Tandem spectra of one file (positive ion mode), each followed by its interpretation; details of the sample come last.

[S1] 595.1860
strong (>30%): 188.070 [C11H10NO2+] 216.066 [C12H10NO3+] 352.133 [C24H18NO2+] 595.186 [C37H27N2O6+ (precursor)]
medium (5-30%): 174.055 [C10H8NO2+] 274.087 [C18H12NO2+] 379.121 [C28H15N2+] 380.128 [C25H18NO3+] 535.165 [C35H23N2O4+ loss of C2H4O2] 563.160 [C36H23N2O5+ loss of CH4O]
What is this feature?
Ion C37H27N2O6+, likely [M+H]+ of C37H26N2O6; structure open. Estimated probability 0.80. Retention time: 4.3 min.

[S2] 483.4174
strong (>30%): 116.071 [C5H10NO2+] 483.416 [C28H55N2O4+ (precursor)]
medium (5-30%): 158.081 [C7H12NO3+] 406.331 [C25H44NO3+ loss of C3H11NO] 424.340
weak (<5%): 88.076 [C4H10NO+] 259.008 392.321 396.310 [C23H42NO4+ loss of C5H13N] 412.081
Annotation?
Best ion formula, uncertain: C28H55N2O4+. Estimated probability 0.70. Retention time: 5.0 min.

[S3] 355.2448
strong (>30%): 355.245 [C18H36NaO5+ (precursor)]
medium (5-30%): 81.070 [C6H9+] 107.086 [C8H11+] 119.085 [C9H11+] 121.101 [C9H13+] 131.085 [C10H11+] 133.101 [C10H13+] 314.068
weak (<5%): 95.086 [C7H11+] 105.070 [C8H9+]
Annotation?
Ion C18H36NaO5+, likely [M+Na]+ of C18H36O5; structure open. This ion alone may not settle the call. Estimated probability 0.79. Retention time: 3.8 min.

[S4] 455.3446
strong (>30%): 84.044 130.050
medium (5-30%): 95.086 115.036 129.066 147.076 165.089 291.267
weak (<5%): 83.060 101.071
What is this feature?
By mass alone: 147.076 C5H11N2O3+, 130.050 C5H8NO3+, 129.066 C5H9N2O2+, 95.086 C7H11+, 84.044 C4H6NO+. Commonly read as 84.044 (glutamate or glutamine fragment), though other structures fit. No confident formula. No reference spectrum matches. Retention time: 5.7 min.

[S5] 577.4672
strong (>30%): 81.070 [C6H9+] 83.086 [C6H11+] 95.086 [C7H11+] 97.101 [C7H13+] 109.101 [C8H13+] 111.117 [C8H15+] 379.394 [C26H51O+ loss of C6H14O7]
medium (5-30%): 123.117 [C9H15+] 125.132 [C9H17+] 361.383
Identity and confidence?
[M+H]+ of C32H64O8; probably CC(O)CCCCCCCCCCCCCCCCCCCCCC(O)CCOC1OC(CO)C(O)C(O)C1O or a near isomer. Likely class: Fatty Acyls. Estimated probability 0.77. Retention time: 6.1 min.
Possible structures for C32H64O8 [M+H]+ (probability): CC(O)CCCCCCCCCCCCCCCCCCCCCC(O)CCOC1OC(CO)C(O)C(O)C1O, p=0.77; something else, p=0.23

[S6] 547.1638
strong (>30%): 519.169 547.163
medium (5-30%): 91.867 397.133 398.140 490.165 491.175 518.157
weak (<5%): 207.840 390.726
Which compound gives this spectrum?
Losses from the precursor: CO to 519.169. Candidate ion formulas, none certain: C21H32NaO15+ 0.64. The first would be C21H32O15 as [M+Na]+. Assuming C21H32NaO15+: fragment formulas: 519.169 C20H32NaO14+, 397.133 C15H25O12+. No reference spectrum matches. Retention time: 5.5 min.

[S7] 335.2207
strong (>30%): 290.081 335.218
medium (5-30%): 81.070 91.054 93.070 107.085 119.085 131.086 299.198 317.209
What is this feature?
Losses from the precursor: H2O to 317.209, 2 H2O to 299.198. By mass alone: 131.086 C10H11+, 119.085 C9H11+, 107.085 C8H11+, 93.070 C7H9+, 91.054 C7H7+, 81.070 C6H9+. No confident formula. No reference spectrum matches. Retention time: 3.7 min.

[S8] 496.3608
strong (>30%): 409.292 [C22H42NaO5+ loss of C4H9NO] 496.360 [C26H51NNaO6+ (precursor)]
medium (5-30%): 393.297 [C22H42NaO4+ loss of C4H9NO2]
Identity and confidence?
Best ion formula, uncertain: C26H51NNaO6+. A better scan would help confirm this. Estimated probability 0.73. Retention time: 5.2 min.

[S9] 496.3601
strong (>30%): 409.292 [C22H42NaO5+ loss of C4H9NO] 496.361 [C26H51NNaO6+ (precursor)]
medium (5-30%): 393.298 [C22H42NaO4+ loss of C4H9NO2]
weak (<5%): 93.055
Best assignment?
Best ion formula, uncertain: C26H51NNaO6+. A better scan would help confirm this. Estimated probability 0.69. Retention time: 5.3 min.

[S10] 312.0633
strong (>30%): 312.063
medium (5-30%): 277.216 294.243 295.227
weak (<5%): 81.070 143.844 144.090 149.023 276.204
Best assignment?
Ion formula C18H11NNaO3+; adduct and structure open. This ion alone may not settle the call. Retention time: 4.2 min.

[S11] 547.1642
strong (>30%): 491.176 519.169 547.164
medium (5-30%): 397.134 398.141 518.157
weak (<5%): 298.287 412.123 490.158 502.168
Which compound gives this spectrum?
Losses from the precursor: CO to 519.169. Candidate ion formulas, none certain: C23H31O15+ 0.32. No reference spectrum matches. Retention time: 5.4 min.

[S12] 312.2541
strong (>30%): 135.117 [C10H15+ loss of C8H19NO3] 153.127 [C10H17O+ loss of C8H17NO2] 217.143 312.253 [C18H34NO3+ (precursor)]
medium (5-30%): 81.070 [C6H9+] 95.086 [C7H11+] 97.065 [C6H9O+] 163.112 [C11H15O+ loss of C7H19NO2] 198.149 [C11H20NO2+ loss of C7H14O] 199.133 [C11H19O3+ loss of C7H15N]
What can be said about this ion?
Best ion formula, uncertain: C18H34NO3+. Estimated probability 0.64. Retention time: 3.4 min.

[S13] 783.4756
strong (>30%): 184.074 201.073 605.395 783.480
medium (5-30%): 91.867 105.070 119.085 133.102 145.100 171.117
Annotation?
By mass alone: 171.117 C13H15+, 145.100 C11H13+, 133.102 C10H13+, 119.085 C9H11+, 105.070 C8H9+. No confident formula. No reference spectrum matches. Retention time: 6.4 min.

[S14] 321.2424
strong (>30%): 275.237 [C19H31O+ loss of CH2O2] 303.232 [C20H31O2+ loss of H2O]
medium (5-30%): 109.101 [C8H13+] 133.101 [C10H13+ loss of C10H20O3] 135.117 [C10H15+ loss of C10H18O3] 137.096 [C9H13O+ loss of C11H20O2] 147.117 [C11H15+ loss of C9H18O3] 163.112 [C11H15O+ loss of C9H18O2]
weak (<5%): 107.086 [C8H11+] 151.112 [C10H15O+ loss of C10H18O2]
Annotation?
[M+H]+ of C20H32O3; a weak lead is 12,15-Epoxy-13,14-dimethyloctadeca-12,14,16-trienoic acid, CC=Cc1oc(CCCCCCCCCCC(=O)O)c(C)c1C or something close to it. Estimated probability 0.58. Retention time: 4.3 min.
Possible structures for C20H32O3 [M+H]+ (probability): 12,15-Epoxy-13,14-dimethyloctadeca-12,14,16-trienoic acid, CC=Cc1oc(CCCCCCCCCCC(=O)O)c(C)c1C, p=0.58; 6-Oxocativic acid, CC1=CC(=O)C2C(C)(C)CCCC2(C)C1CCC(C)CC(=O)O, p=0.06; something else, p=0.36

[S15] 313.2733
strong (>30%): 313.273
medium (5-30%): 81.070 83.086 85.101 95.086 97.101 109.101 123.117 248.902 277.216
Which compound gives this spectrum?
By mass alone: 123.117 C9H15+, 109.101 C8H13+, 97.101 C7H13+, 95.086 C7H11+, 85.101 C6H13+, 83.086 C6H11+, 81.070 C6H9+. No confident formula. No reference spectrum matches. Retention time: 5.3 min.

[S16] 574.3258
strong (>30%): 313.274 [C19H37O3+]
medium (5-30%): 81.070 [C6H9+] 83.086 [C6H11+] 85.101 [C6H13+] 95.086 [C7H11+] 97.101 [C7H13+] 109.101 [C8H13+] 239.237 [C16H31O+] 257.247 [C16H33O2+] 331.285 [C19H39O4+]
What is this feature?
Tentatively the lipid SQMG 16:0 (C25H48O11S, [M+NH4]+). Estimated probability 0.59. Retention time: 4.8 min.

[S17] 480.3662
strong (>30%): 377.303 [C22H42NaO3+ loss of C4H9NO2] 393.298 [C22H42NaO4+ loss of C4H9NO] 480.366 [C26H51NNaO5+ (precursor)]
Annotation?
Best ion formula, uncertain: C26H51NNaO5+. A better scan would help confirm this. Estimated probability 0.70. Retention time: 5.0 min.

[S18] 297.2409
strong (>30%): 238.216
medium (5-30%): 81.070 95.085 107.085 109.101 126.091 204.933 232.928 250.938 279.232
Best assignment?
Ion formula C18H33O3+; adduct and structure open. Some main peaks are unassigned, so the spectrum may be mixed. Retention time: 3.7 min.

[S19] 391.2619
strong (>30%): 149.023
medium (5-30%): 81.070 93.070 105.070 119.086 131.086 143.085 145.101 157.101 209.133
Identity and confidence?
Candidate ion formulas, none certain: C19H39N2O4S+ 0.52. The first would be C19H38N2O4S as [M+H]+. Assuming C19H39N2O4S+: fragments: 157.101 C12H13+, 149.023 C8H5O3+, 145.101 C11H13+, 143.085 C11H11+, 131.086 C10H11+, 119.086 C9H11+, 105.070 C8H9+, 93.070 C7H9+, 81.070 C6H9+. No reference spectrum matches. Retention time: 6.0 min.

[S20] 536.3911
strong (>30%): 449.323 [C25H46NaO5+ loss of C4H9NO] 536.392 [C29H55NNaO6+ (precursor)]
medium (5-30%): 433.329 [C25H46NaO4+ loss of C4H9NO2]
weak (<5%): 258.132 343.233 427.883
What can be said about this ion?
Best ion formula, uncertain: C29H55NNaO6+. A better scan would help confirm this. Estimated probability 0.67. Retention time: 5.7 min.

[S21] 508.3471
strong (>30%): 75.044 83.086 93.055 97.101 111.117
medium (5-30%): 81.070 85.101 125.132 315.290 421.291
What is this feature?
Candidate ion formulas, none certain: C25H50NO9+ 0.51; C29H50NO4S+ 0.11. Assuming C25H50NO9+: fragment formulas: 315.290 C19H39O3+, 125.132 C9H17+, 111.117 C8H15+, 97.101 C7H13+, 93.055 C3H9O3+, 85.101 C6H13+, 83.086 C6H11+, 81.070 C6H9+, 75.044 C3H7O2+. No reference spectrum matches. Retention time: 5.2 min.

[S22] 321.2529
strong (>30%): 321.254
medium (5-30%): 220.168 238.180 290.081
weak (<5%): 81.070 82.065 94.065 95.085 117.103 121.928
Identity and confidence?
Best ion formula, uncertain: C19H33N2O2+. A better scan would help confirm this. Retention time: 3.9 min.

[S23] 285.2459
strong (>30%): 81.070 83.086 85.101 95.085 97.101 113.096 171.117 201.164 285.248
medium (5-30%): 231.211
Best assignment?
By mass alone: 85.101 C6H13+, 83.086 C6H11+, 81.070 C6H9+. No confident formula. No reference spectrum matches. Retention time: 5.5 min.

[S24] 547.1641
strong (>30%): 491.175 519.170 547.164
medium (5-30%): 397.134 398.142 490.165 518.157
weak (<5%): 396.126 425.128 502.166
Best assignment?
Losses from the precursor: CO to 519.170. Candidate ion formulas, none certain: C27H33O8P2+ 0.09. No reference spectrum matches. Retention time: 5.2 min.

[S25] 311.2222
strong (>30%): 95.086 [C7H11+] 151.112 [C10H15O+ loss of C8H16O3] 155.107 [C9H15O2+ loss of C9H16O2] 275.199 [C18H27O2+ loss of 2 H2O] 293.212 [C18H29O3+ loss of H2O] 294.279
medium (5-30%): 81.070 [C6H9+] 119.085 [C9H11+ loss of C9H20O4] 137.096 [C9H13O+ loss of C9H18O3] 177.127 [C12H17O+ loss of C6H14O3]
What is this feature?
Ion formula C18H31O4+; adduct and structure open. Estimated probability 1.00. Retention time: 4.6 min.

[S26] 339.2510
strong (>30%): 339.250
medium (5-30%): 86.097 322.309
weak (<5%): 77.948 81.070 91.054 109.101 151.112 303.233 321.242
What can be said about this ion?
By mass alone: 151.112 C10H15O+, 109.101 C8H13+, 91.054 C7H7+, 86.097 C5H12N+, 81.070 C6H9+. Commonly read as 86.097 (leucine or isoleucine immonium), though other structures fit. No confident formula. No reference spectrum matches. Retention time: 4.7 min.

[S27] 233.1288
strong (>30%): 130.065 [C9H8N+ loss of C4H9NO2] 156.081 [C11H10N+ loss of C2H7NO2] 174.091 [C11H12NO+ loss of C2H5NO]
medium (5-30%): 129.070 [C10H9+ loss of C3H8N2O2] 215.118 [C13H15N2O+ loss of H2O] 233.128 [C13H17N2O2+ (precursor)]
weak (<5%): 97.028 118.065 171.064 191.118
What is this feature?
[M+H]+ of C13H16N2O2; best candidate, uncertain: N-acetyl-l-tryptophanol, CC(=O)NC(CO)Cc1c[nH]c2ccccc12. Likely class: Indoles and derivatives. Estimated probability 0.62. Retention time: 2.6 min.
Possible structures for C13H16N2O2 [M+H]+ (probability): N-acetyl-l-tryptophanol, CC(=O)NC(CO)Cc1c[nH]c2ccccc12, p=0.62; something else, p=0.38

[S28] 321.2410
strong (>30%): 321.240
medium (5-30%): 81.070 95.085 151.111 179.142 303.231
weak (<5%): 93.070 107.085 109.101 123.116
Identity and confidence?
Losses from the precursor: H2O to 303.231. By mass alone: 151.111 C10H15O+, 123.116 C9H15+, 109.101 C8H13+, 107.085 C8H11+, 95.085 C7H11+, 93.070 C7H9+, 81.070 C6H9+. No confident formula. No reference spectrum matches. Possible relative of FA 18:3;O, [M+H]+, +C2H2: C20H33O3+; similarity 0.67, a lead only. Retention time: 5.2 min.

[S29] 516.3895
strong (>30%): 252.144 [C10H22NO6+] 498.379 [C28H52NO6+ loss of H2O] 516.389 [C28H54NO7+ (precursor)]
medium (5-30%): 104.107 [C5H14NO+] 118.086 [C5H12NO2+] 454.388 [C27H52NO4+ loss of CH2O3]
weak (<5%): 100.076 216.123 436.379
Which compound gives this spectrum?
[M+H]+ of C28H53NO7; a weak lead is LDGCC 18:1, CCCCCCCCC=CCCCCCCCC(=O)OCC(O)COC(OCC[N+](C)(C)C)C(=O)[O-] or something close to it. Estimated probability 0.70. Retention time: 5.3 min.
Possible structures for C28H53NO7 [M+H]+ (probability): LDGCC 18:1, CCCCCCCCC=CCCCCCCCC(=O)OCC(O)COC(OCC[N+](C)(C)C)C(=O)[O-], p=0.28; something else, p=0.72

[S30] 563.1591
strong (>30%): 318.076 [C19H12NO4+] 545.150 [C36H21N2O4+ loss of H2O] 563.160 [C36H23N2O5+ (precursor)]
medium (5-30%): 173.023 232.076 [C16H10NO+] 318.114 369.201 535.168
weak (<5%): 205.802 346.072 [C20H12NO5+]
Best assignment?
Best ion formula, uncertain: C36H23N2O5+. Estimated probability 0.57. Retention time: 4.9 min.

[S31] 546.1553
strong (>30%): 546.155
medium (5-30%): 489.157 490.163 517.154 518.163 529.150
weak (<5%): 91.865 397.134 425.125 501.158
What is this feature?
Candidate ion formulas, none certain: C25H33KNO8S+ 0.31. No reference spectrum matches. Retention time: 5.7 min.

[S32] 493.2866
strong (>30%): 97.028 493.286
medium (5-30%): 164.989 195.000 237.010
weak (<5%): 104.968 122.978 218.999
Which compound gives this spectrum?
By mass alone: 97.028 C5H5O2+. Candidate ion formulas, none certain: C21H41N4O9+ 0.18. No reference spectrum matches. Retention time: 5.8 min.

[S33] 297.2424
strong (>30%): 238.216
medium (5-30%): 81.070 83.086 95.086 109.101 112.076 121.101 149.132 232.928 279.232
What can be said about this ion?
Ion formula C18H33O3+; adduct and structure open. Some main peaks are unassigned, so the spectrum may be mixed. Retention time: 3.6 min.

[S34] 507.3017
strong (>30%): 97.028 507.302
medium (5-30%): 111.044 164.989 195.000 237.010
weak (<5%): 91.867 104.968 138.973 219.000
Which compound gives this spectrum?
By mass alone: 111.044 C6H7O2+, 97.028 C5H5O2+. Candidate ion formulas, none certain: C22H43N4O9+ 0.11. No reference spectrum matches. Retention time: 6.5 min.

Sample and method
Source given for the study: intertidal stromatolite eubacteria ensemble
MS platform: Q Exactive
Preparation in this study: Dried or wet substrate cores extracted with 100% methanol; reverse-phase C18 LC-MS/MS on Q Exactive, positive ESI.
Sample: material: stromatolite substrate core; setting: Middle of pool; extract: methanol (100%); core depth: top; time: day 2; method: C18 reverse phase, positive ESI, Q Exactive
Title: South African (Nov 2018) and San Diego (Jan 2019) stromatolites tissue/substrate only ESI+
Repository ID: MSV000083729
